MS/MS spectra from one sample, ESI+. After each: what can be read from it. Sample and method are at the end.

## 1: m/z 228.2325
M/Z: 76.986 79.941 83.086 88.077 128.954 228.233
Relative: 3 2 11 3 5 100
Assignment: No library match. No confident formula. By mass alone: 88.077 C4H10NO+, 83.086 C6H11+. tR 1622 s.

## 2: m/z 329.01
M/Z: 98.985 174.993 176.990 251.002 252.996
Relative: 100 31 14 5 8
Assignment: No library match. No confident formula. tR 2045 s.

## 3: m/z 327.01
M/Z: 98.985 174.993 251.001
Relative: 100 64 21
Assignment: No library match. No confident formula. tR 1495 s.

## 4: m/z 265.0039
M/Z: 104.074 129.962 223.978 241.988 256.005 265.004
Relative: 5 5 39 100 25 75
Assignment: Probably not a sample metabolite as such: iron adduct ion, FeC10H11NO4+. tR 1712 s.

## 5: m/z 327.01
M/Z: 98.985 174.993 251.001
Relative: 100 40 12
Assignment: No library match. No confident formula. tR 1452 s.

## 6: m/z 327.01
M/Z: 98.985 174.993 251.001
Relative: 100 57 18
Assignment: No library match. No confident formula. tR 1410 s.

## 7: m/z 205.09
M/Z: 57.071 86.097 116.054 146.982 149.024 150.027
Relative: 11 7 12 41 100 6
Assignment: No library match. No confident formula. By mass alone: 57.071 C4H9+. tR 1011 s.

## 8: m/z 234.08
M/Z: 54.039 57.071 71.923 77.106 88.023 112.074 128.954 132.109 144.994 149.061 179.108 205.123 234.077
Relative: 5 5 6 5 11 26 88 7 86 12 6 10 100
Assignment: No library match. No confident formula. By mass alone: 57.071 C4H9+. tR 1593 s.

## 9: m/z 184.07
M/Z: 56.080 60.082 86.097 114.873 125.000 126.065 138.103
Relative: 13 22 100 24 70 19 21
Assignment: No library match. No confident formula. By mass alone: 60.082 C3H10N+. tR 2092 s.

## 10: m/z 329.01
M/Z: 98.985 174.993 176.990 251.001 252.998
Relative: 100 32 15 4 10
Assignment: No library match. No confident formula. tR 1668 s.

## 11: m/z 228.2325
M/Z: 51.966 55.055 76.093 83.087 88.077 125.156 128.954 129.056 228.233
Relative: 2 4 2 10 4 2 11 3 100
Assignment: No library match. No confident formula. By mass alone: 88.077 C4H10NO+, 83.087 C6H11+, 55.055 C4H7+. tR 1522 s.

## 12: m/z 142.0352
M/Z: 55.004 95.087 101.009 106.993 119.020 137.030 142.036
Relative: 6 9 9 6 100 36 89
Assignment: Probably not a sample metabolite as such: magnesium adduct ion, MgC4H8NO3+. tR 2156 s.

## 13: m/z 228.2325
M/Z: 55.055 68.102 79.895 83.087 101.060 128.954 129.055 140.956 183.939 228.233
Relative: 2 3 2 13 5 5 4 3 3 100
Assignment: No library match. No confident formula. By mass alone: 83.087 C6H11+. tR 1711 s.

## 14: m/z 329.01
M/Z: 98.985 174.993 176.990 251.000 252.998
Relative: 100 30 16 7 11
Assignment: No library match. No confident formula. tR 1410 s.

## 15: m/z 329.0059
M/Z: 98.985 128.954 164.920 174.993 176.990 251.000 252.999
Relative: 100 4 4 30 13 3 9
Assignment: Tentative composition C9H19Cl3O4P+. The selected precursor is its M+2 isotope peak. tR 1053 s.

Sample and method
Organism or sample type: Mycobacterium_sp
Mass spectrometer: Q Exactive
Preparation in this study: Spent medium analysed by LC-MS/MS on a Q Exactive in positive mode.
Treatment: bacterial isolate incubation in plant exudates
Strain: URHB0044
Method: Q Exactive, positive mode, LC-MS/MS
Material: spent medium
Study: Avena isolates exudates uptake
